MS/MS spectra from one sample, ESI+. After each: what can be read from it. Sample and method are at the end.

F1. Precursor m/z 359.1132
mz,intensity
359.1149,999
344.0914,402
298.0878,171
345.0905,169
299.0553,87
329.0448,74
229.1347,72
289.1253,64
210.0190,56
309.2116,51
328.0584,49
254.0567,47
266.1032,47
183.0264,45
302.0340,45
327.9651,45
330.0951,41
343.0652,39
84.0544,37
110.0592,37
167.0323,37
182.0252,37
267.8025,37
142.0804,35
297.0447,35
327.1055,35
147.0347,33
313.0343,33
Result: Ion C19H19O7+, likely [M+H]+ of C19H18O7; structure open. Observed at 3.5 min.

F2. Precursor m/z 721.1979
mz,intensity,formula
207.0652,999,C11H11O4+
175.0396,392,C10H7O3+
208.0687,116,
119.0497,90,C8H7O+
147.0430,76,
176.0404,33,
134.0340,29,
265.0843,27,
209.0690,23,
316.0656,23,
319.0745,22,
210.0627,21,
Result: Ion formula probably C33H37O18+. Observed at 3.6 min.

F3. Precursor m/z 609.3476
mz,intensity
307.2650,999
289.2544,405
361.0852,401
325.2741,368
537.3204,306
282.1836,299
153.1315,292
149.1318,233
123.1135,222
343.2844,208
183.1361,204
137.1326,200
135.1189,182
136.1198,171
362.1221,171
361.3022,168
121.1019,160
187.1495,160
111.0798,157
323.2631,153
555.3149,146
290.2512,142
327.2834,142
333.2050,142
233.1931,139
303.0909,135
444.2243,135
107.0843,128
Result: Precursor loses 3 H2O to 555.3149. Observed at 3.6 min.

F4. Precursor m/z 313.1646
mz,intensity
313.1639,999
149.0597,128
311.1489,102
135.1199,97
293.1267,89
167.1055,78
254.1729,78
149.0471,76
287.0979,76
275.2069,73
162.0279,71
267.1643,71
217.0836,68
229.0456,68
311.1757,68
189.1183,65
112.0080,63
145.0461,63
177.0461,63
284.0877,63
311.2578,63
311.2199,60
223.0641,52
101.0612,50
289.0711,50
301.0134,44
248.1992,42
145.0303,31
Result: Precursor loses C6H10O4 to 167.1055. Observed at 3.6 min.

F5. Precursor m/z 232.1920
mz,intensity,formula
232.1926,999,precursor
106.0868,917,C4H12NO2+
88.0758,239,C4H10NO+
171.1389,183,C10H19O2+ (loss of C2H7NO)
127.1106,64,
214.1847,62,
177.0562,56,
107.0902,36,
159.0831,29,
145.0305,28,
101.0611,23,
172.1393,20,
99.0448,18,
Result: Ion C12H26NO3+, likely [M+H]+ of C12H25NO3; structure open. A better scan would help confirm this. Observed at 3.6 min.
Ranked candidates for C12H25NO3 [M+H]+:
  N,N-bis(2-hydroxyethyl)octanamide, CCCCCCCC(=O)N(CCO)CCO, p=0.37
  none of these, p=0.63

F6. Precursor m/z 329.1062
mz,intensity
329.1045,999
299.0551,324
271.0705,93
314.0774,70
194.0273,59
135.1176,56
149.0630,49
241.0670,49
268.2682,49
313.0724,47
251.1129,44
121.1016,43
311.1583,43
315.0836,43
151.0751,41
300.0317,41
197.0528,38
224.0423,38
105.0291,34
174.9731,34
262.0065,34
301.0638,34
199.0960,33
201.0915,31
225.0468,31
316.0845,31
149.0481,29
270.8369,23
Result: Ion formula probably C18H18ClN2O2+. Observed at 3.7 min.

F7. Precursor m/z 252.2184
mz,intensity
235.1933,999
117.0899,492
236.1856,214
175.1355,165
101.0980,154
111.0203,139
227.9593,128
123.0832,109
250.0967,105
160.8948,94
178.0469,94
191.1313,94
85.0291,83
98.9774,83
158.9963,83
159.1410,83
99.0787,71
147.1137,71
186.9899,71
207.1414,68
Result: Precursor loses NH3 to 235.1933. Observed at 3.8 min.

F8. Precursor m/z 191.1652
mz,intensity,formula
115.1131,999,C7H15O+ (loss of C3H8O2)
149.9549,220,
117.0930,145,
191.1659,130,precursor
173.1518,100,
116.1156,93,
176.0455,65,
184.0569,55,
133.1025,53,
99.0791,50,
103.9557,43,
117.1152,43,
126.9362,43,
167.9640,40,
77.0582,35,
Result: Ion C10H23O3+, likely [M+H]+ of C10H22O3; structure open. A better scan would help confirm this. Observed at 3.8 min.
Ranked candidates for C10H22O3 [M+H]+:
  1-(1-butoxypropan-2-yloxy)propan-2-ol, CCCCOCC(C)OCC(C)O, p=0.13
  none of these, p=0.87

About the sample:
Organism or sample type: Citrus sinensis
Acquired on: maXis 4G
Preparation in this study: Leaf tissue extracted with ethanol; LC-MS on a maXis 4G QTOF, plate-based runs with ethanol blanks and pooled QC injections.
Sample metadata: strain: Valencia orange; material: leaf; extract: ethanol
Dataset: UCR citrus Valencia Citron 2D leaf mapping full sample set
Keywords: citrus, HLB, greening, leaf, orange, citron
